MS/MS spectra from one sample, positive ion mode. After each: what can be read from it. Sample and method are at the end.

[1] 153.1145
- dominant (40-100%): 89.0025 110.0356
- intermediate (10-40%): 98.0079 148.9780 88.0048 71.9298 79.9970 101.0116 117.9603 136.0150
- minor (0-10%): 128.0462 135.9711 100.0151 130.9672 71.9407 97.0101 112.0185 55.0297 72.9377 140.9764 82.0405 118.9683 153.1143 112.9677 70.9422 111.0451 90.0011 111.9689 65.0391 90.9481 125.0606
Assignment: Composition C7H13N4+; not identified further. A better scan would help confirm this. Much of the strong signal is not assigned to this ion. Retention time: 1.0 min.

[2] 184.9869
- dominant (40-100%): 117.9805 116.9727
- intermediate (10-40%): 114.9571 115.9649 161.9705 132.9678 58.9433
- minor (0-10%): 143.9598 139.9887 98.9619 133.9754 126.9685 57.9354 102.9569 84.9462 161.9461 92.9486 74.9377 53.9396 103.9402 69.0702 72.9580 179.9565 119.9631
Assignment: Reads as inorganic or metal-containing ion. Retention time: 1.0 min.

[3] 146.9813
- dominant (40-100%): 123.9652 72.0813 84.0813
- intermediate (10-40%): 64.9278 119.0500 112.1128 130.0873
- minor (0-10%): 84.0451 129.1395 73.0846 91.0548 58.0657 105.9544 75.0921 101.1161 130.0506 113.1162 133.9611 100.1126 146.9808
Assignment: Reads as inorganic or metal-containing ion. A better scan would help confirm this. Retention time: 1.0 min.

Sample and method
Species: Mus musculus
Mass spectrometer: Q Exactive
Project: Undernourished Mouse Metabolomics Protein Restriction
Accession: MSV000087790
